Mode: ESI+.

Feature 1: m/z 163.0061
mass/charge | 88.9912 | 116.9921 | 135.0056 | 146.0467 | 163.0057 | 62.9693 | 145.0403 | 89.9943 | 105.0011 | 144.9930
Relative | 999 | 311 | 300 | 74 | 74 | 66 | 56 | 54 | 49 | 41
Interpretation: Likely metal adduct ion. Confidence 0.52. Retention 1.8 min.

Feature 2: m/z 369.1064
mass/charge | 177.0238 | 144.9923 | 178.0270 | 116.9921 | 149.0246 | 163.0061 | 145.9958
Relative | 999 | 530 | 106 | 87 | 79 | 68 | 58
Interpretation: Ranked ion formulas (unconfirmed): C17H16F3N2O4+ (100% of fragment height). Retention 2.1 min.

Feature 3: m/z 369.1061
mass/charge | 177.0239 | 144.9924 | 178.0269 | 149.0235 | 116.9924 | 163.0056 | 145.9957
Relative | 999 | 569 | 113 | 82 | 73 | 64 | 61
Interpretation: Ranked ion formulas (unconfirmed): C17H16F3N2O4+ (97% of fragment height). Retention 2.1 min.

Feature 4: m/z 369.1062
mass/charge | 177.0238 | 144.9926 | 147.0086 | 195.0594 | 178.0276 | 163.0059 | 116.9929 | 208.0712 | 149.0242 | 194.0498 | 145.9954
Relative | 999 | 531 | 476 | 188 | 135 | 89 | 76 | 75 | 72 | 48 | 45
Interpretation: Ranked ion formulas (unconfirmed): C17H16F3N2O4+ (98% of fragment height). Retention 2.1 min.

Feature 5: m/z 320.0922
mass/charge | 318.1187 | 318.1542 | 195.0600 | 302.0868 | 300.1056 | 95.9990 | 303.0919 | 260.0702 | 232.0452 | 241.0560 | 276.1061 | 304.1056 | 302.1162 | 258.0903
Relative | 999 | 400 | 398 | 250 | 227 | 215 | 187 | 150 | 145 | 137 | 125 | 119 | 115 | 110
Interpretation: Neutral losses: C2H4O2 to 260.0702. Retention 2.1 min.

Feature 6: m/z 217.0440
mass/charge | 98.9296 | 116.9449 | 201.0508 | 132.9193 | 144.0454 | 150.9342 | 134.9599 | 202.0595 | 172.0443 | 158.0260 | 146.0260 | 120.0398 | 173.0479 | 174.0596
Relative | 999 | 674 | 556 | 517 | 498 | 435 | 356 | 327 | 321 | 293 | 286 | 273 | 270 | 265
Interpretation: Likely inorganic or metal-containing ion. This scan alone may not settle the call. Confidence 0.78. Retention 2.2 min.

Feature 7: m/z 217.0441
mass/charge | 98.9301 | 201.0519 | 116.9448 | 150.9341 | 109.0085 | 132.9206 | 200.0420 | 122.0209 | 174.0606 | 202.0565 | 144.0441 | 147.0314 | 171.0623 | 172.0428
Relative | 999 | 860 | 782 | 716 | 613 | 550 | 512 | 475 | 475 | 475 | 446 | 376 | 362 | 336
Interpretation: Likely inorganic or metal-containing ion. This scan alone may not settle the call. Confidence 0.78. Retention 2.2 min.

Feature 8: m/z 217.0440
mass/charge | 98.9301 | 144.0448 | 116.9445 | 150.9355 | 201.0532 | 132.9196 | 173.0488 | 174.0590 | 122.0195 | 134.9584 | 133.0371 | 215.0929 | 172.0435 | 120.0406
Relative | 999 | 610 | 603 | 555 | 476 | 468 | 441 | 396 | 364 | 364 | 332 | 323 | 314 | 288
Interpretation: Likely inorganic or metal-containing ion. This scan alone may not settle the call. Confidence 0.78. Retention 2.2 min.

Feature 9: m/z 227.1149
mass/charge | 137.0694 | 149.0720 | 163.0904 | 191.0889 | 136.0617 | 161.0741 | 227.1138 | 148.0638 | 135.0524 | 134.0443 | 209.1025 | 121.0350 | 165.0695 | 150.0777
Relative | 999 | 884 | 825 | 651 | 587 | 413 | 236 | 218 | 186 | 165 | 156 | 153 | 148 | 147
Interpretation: Neutral losses: H2O to 209.1025. Retention 2.3 min.

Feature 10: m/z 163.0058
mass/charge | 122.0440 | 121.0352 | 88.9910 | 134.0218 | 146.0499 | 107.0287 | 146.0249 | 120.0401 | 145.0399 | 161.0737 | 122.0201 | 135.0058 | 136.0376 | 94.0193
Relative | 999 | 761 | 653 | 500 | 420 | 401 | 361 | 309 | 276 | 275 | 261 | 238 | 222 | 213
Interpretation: Reads as magnesium adduct ion (MgC5H5N3S+). Confidence 0.50. Retention 2.5 min.

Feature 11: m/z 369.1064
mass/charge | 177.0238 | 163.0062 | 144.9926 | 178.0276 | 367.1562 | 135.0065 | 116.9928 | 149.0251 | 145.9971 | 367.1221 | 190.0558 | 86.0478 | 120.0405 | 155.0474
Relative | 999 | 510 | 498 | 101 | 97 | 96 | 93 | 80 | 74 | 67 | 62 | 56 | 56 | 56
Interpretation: Ranked ion formulas (unconfirmed): C17H16F3N2O4+ (88% of fragment height). Retention 2.6 min.

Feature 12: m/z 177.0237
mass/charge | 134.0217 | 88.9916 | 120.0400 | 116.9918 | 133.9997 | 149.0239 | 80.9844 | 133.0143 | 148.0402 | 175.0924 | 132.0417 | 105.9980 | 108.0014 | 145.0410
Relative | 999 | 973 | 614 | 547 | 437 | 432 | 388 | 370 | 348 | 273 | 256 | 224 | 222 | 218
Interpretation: Reads as calcium adduct ion (CaC5H12NOCl+). Confidence 0.59. Retention 2.6 min.

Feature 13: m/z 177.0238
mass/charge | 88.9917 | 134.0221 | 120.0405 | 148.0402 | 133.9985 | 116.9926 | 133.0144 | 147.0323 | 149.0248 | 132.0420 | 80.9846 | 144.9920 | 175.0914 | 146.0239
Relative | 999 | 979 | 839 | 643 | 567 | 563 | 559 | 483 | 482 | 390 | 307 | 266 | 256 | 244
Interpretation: Reads as calcium adduct ion (CaC5H12NOCl+). Confidence 0.59. Retention 2.6 min.

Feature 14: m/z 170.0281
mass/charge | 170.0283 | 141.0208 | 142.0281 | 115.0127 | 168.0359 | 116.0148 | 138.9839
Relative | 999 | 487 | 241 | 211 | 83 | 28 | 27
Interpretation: Reads as calcium adduct ion (CaC9H8N+). Confidence 0.57. Retention 2.6 min.

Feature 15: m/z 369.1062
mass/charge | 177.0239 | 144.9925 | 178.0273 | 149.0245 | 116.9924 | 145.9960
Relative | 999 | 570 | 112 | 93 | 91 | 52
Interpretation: Ranked ion formulas (unconfirmed): C17H16F3N2O4+ (100% of fragment height). Retention 2.7 min.

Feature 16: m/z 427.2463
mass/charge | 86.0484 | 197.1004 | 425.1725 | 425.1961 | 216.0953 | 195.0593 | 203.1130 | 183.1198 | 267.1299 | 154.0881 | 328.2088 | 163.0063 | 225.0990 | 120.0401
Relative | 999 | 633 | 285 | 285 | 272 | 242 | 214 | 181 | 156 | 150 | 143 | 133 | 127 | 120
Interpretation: Not annotated. Retention 3.1 min.

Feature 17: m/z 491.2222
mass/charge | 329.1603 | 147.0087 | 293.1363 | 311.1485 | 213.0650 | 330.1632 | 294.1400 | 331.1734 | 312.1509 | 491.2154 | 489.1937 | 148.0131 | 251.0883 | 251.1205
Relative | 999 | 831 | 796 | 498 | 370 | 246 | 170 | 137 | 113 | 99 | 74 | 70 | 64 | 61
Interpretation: Ranked ion formulas (unconfirmed): C25H35N2O6S+ (91% of fragment height). Retention 3.3 min.

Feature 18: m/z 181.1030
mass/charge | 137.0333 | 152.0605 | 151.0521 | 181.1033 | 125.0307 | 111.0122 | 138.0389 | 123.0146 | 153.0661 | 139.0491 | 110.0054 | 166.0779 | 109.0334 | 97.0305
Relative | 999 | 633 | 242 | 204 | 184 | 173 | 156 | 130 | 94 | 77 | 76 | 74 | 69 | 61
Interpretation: Ion formula probably C14H13+. The call may need more than this one scan. Some main peaks are unassigned, so the spectrum may be mixed. Retention 3.3 min.

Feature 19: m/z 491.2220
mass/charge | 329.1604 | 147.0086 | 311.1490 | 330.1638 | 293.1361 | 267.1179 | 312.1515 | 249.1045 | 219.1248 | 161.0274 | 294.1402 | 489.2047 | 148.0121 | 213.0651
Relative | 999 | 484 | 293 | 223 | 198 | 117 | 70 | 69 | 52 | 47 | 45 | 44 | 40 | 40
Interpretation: Ranked ion formulas (unconfirmed): C25H35N2O6S+ (97% of fragment height). Retention 3.4 min.

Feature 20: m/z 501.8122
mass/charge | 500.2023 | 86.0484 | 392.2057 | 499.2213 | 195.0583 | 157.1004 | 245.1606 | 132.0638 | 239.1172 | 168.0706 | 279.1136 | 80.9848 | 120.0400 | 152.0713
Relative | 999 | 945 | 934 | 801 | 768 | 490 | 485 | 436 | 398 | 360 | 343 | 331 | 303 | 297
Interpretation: Low-mass fragments fit 152.0713 C8H10NO2+. Retention 3.9 min.

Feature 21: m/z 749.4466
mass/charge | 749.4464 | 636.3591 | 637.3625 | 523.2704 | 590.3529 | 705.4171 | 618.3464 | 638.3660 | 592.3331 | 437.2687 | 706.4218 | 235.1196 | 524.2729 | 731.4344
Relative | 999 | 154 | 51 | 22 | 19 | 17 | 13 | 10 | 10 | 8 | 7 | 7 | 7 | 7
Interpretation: Unassigned. Retention 4.4 min.

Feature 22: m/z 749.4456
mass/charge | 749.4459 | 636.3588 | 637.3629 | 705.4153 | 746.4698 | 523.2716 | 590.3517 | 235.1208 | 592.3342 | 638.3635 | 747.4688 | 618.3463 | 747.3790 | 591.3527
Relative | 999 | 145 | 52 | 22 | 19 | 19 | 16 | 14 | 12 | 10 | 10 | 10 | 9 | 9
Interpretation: No confident match or formula. Retention 4.4 min.

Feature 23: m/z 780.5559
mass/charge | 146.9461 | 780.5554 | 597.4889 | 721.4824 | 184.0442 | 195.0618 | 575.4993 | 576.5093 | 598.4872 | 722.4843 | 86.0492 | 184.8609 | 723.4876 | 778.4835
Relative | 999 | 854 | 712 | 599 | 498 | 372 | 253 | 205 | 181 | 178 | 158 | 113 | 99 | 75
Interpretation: Ion formula probably C42H80NNaO8P+. Class: Glycerophospholipids. Confidence 0.59. Retention 6.5 min.
Fragment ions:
- m/z 146.9461 CHNaO5P+
- m/z 195.0618 C8H12NaO4+
- m/z 721.4824 C39H71NaO8P+
- m/z 780.5554 C42H80NNaO8P+ precursor

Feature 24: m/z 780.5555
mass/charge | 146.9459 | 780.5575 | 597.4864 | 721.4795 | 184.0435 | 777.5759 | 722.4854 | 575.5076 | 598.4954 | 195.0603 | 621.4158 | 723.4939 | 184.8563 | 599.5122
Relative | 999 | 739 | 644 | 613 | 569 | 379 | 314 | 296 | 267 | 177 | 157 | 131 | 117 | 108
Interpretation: Ion formula probably C42H80NNaO8P+. Class: Glycerophospholipids. Confidence 0.59. Retention 6.8 min.
Fragment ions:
- m/z 146.9459 CHNaO5P+
- m/z 621.4158 C33H61NNaO6P+•
- m/z 721.4795 C39H71NaO8P+
- m/z 722.4854 C39H72NaO8P+•
- m/z 723.4939 C39H73NaO8P+
- m/z 780.5575 C42H80NNaO8P+ precursor

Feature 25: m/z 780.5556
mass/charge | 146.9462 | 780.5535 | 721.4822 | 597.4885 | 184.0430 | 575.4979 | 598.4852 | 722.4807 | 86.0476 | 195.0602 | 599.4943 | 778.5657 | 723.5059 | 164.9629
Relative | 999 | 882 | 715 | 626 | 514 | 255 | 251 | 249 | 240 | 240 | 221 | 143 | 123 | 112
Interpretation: Ion formula probably C42H80NNaO8P+. Class: Glycerophospholipids. Confidence 0.59. Retention 6.8 min.
Fragment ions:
- m/z 146.9462 CHNaO5P+
- m/z 721.4822 C39H71NaO8P+
- m/z 722.4807 C39H72NaO8P+•
- m/z 780.5535 C42H80NNaO8P+ precursor

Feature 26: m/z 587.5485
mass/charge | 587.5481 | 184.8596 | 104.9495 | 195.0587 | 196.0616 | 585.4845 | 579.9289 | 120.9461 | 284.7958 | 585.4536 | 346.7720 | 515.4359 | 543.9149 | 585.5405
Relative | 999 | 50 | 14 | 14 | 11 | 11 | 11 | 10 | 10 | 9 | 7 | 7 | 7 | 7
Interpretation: Likely inorganic or metal-containing ion. This scan alone may not settle the call. Confidence 0.78. Retention 7.0 min.

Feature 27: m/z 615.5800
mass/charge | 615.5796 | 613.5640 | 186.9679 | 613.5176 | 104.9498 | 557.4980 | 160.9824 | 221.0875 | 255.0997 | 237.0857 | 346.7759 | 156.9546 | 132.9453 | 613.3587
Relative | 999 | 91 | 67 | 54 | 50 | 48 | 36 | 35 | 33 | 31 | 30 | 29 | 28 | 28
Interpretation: Likely inorganic or metal-containing ion. This scan alone may not settle the call. Confidence 0.78. Retention 7.5 min.

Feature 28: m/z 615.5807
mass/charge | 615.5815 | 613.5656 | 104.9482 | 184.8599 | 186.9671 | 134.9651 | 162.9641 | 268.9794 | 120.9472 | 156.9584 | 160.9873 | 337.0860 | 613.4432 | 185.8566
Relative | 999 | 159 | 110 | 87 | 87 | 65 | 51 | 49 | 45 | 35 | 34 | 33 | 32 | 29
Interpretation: Likely inorganic or metal-containing ion. This scan alone may not settle the call. Confidence 0.78. Retention 7.7 min.

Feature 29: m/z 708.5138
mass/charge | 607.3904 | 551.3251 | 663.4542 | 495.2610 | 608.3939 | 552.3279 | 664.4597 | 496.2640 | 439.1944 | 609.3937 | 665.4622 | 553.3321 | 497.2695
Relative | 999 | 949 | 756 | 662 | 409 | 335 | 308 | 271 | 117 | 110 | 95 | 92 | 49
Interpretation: Neutral losses: C2H7N to 663.4542. Ranked ion formulas (unconfirmed): C37H76NO7P2+ (80% of fragment height). Retention 8.3 min.

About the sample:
Instrument: impact HD
Study design: Bacterial strains (Paenibacillus peoriae, Pseudomonas fluorescens and an unknown Paenibacillus) were grown on ground coffee and sampled over a time course of 0 to 7 days. Coffee without inoculum serves as a matrix control.
Extract: 50% methanol in water
Run type: medium control
Material: ground coffee culture extract
Time: day 1
Project: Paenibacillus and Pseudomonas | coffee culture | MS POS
